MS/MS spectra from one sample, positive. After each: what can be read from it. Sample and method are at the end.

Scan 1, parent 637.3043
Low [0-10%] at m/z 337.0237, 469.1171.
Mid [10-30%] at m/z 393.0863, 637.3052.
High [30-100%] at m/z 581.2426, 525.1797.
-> [M+H]+ of C33H50O8P2; best candidate, uncertain: CC(C)(C)c1ccc(OP2(=O)OCC3(CO2)COP(=O)(Oc2ccc(C(C)(C)C)cc2C(C)(C)C)OC3)c(C(C)(C)C)c1. This scan alone may not settle the call. Elutes at 8.6 min.
Chance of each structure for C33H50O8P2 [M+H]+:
0.56 CC(C)(C)c1ccc(OP2(=O)OCC3(CO2)COP(=O)(Oc2ccc(C(C)(C)C)cc2C(C)(C)C)OC3)c(C(C)(C)C)c1
0.44 something else
Peak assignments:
637.3052: C33H51O8P2+ (precursor)
581.2426: C29H43O8P2+ (loss of C4H8)
525.1797: C25H35O8P2+
469.1171: C21H27O8P2+
393.0863: C15H23O8P2+
337.0237: C11H15O8P2+

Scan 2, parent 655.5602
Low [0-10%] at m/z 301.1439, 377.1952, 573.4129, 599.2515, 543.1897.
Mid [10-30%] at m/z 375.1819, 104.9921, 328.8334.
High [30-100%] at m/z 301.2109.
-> Tentative composition C38H75N2O6+. This scan alone may not settle the call. Elutes at 8.7 min.
Peak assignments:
301.2109: C15H29N2O4+

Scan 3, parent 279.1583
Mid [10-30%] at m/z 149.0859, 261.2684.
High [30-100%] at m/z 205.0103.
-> Composition C16H23O4+; not identified further. This scan alone may not settle the call. Some main peaks are unassigned, so the spectrum may be mixed. Elutes at 8.7 min.

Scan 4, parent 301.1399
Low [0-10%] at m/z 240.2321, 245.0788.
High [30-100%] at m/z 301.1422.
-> Tentative composition C16H22NaO4+. This scan alone may not settle the call. Elutes at 8.8 min.

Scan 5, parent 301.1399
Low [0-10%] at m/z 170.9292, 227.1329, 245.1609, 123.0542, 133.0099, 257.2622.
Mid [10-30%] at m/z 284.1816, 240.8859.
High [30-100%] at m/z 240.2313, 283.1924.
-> Tentative composition C16H22NaO4+. This scan alone may not settle the call. Elutes at 8.8 min.

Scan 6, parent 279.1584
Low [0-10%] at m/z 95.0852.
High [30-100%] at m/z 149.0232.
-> [M+H]+ of C16H22O4; a weak lead is Dibutyl phthalate, CCCCOC(=O)c1ccccc1C(=O)OCCCC or something close to it. Elutes at 8.9 min.
Chance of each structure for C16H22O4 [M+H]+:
0.52 Dibutyl phthalate, CCCCOC(=O)c1ccccc1C(=O)OCCCC
0.07 Diisobutyl phthalate, CC(C)COC(=O)c1ccccc1C(=O)OCC(C)C
0.05 MEHP, CCCCC(CC)COC(=O)c1ccccc1C(=O)O
0.36 something else
Peak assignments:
149.0232: C8H5O3+
95.0852: C7H11+

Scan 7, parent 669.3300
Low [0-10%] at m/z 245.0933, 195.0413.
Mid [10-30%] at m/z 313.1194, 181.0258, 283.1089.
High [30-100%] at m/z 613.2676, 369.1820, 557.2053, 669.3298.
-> Precursor loses C4H8 to 613.2676. Formula candidates: C34H55O9P2+, score 0.22. Elutes at 9.0 min.

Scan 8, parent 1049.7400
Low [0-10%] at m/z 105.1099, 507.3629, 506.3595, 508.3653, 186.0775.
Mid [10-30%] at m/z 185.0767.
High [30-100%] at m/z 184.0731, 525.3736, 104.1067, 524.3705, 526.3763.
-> Tentative composition C52H109N2O14P2+. What was isolated is the M+2 isotope of that ion. Elutes at 9.1 min.

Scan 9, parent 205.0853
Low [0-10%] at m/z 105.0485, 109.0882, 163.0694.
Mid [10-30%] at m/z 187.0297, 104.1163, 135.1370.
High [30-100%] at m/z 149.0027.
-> Tentative composition C12H13O3+. This scan alone may not settle the call. Some main peaks are unassigned, so the spectrum may be mixed. Elutes at 9.2 min.

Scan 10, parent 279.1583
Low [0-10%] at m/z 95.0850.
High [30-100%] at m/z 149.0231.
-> [M+H]+ of C16H22O4; a weak lead is Dibutyl phthalate, CCCCOC(=O)c1ccccc1C(=O)OCCCC or something close to it. Elutes at 9.3 min.
Chance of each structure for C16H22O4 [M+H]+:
0.52 Dibutyl phthalate, CCCCOC(=O)c1ccccc1C(=O)OCCCC
0.07 Diisobutyl phthalate, CC(C)COC(=O)c1ccccc1C(=O)OCC(C)C
0.05 MEHP, CCCCC(CC)COC(=O)c1ccccc1C(=O)O
0.36 something else
Peak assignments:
149.0231: C8H5O3+
95.0850: C7H11+

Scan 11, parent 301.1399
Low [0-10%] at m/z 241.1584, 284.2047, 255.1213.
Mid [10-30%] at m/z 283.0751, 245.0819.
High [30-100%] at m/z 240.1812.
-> Tentative composition C16H22NaO4+. This scan alone may not settle the call. Elutes at 9.4 min.

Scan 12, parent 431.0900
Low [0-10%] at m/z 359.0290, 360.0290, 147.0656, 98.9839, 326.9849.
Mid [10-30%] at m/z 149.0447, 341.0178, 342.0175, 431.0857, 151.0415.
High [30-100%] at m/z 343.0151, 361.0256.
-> Reads as inorganic or metal-containing ion. This scan alone may not settle the call. Elutes at 9.4 min.

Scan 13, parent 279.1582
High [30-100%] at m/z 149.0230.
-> [M+H]+ of C16H22O4; a weak lead is Dibutyl phthalate, CCCCOC(=O)c1ccccc1C(=O)OCCCC or something close to it. Elutes at 9.5 min.
Chance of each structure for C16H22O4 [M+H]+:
0.52 Dibutyl phthalate, CCCCOC(=O)c1ccccc1C(=O)OCCCC
0.07 Diisobutyl phthalate, CC(C)COC(=O)c1ccccc1C(=O)OCC(C)C
0.05 MEHP, CCCCC(CC)COC(=O)c1ccccc1C(=O)O
0.36 something else
Peak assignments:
149.0230: C8H5O3+

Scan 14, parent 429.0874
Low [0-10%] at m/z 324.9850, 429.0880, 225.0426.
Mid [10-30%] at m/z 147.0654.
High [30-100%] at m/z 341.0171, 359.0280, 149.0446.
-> Reads as siloxane background ion. Elutes at 9.5 min.

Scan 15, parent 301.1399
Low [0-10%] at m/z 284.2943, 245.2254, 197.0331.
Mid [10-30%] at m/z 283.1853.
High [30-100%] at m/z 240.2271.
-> Tentative composition C16H22NaO4+. This scan alone may not settle the call. Elutes at 9.5 min.

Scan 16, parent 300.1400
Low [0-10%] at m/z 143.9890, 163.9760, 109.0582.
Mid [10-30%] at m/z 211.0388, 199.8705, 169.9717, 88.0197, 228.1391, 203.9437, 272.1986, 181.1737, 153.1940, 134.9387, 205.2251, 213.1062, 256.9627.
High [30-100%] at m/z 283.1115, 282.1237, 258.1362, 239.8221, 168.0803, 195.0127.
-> Tentative composition C10H18N7O4+. Elutes at 9.5 min.

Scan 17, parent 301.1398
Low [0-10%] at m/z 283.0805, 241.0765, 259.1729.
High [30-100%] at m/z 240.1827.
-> Composition C16H22NaO4+; not identified further. This ion alone may not settle the call. Elutes at 9.7 min.

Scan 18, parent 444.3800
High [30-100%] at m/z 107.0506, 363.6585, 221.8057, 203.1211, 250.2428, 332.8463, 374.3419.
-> Tentative composition C24H50N3O4+. This scan alone may not settle the call. Elutes at 9.7 min.

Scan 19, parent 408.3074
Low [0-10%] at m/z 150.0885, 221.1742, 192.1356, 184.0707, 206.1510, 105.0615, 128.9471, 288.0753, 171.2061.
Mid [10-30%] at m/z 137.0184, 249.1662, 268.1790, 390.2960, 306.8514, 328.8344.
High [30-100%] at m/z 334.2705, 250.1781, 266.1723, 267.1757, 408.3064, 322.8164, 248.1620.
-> Tentative composition C22H43NNaO4+. This ion alone may not settle the call. Elutes at 9.8 min.
Peak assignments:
408.3064: C22H43NNaO4+ (precursor)
390.2960: C22H41NNaO3+ (loss of H2O)
334.2705: C19H37NNaO2+ (loss of C3H6O2)
266.1723: C13H25NNaO3+
250.1781: C13H25NNaO2+
248.1620: C13H23NNaO2+
221.1742: C11H25O4+
206.1510: C11H21NNaO+
192.1356: C10H19NNaO+
150.0885: C7H13NNaO+

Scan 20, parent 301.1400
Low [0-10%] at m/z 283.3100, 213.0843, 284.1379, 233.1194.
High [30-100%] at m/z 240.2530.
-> Tentative composition C16H22NaO4+. This scan alone may not settle the call. Elutes at 9.9 min.

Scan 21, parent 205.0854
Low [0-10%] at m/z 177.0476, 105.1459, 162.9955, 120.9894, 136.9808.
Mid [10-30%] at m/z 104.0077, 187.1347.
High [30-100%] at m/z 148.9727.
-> Tentative composition C12H13O3+. This scan alone may not settle the call. Some main peaks are unassigned, so the spectrum may be mixed. Elutes at 9.9 min.

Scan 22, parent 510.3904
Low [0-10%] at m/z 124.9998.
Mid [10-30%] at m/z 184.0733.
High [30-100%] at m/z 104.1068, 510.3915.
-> Likely the lipid LPC O-18:0 (C26H56NO6P, [M+H]+). Elutes at 9.9 min.
Peak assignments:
510.3915: C26H57NO6P+ (precursor)
184.0733: C5H15NO4P+
124.9998: C2H6O4P+
104.1068: C5H14NO+

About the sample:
Species: Homo sapiens
Mass spectrometer: LTQ Velos ETD
Study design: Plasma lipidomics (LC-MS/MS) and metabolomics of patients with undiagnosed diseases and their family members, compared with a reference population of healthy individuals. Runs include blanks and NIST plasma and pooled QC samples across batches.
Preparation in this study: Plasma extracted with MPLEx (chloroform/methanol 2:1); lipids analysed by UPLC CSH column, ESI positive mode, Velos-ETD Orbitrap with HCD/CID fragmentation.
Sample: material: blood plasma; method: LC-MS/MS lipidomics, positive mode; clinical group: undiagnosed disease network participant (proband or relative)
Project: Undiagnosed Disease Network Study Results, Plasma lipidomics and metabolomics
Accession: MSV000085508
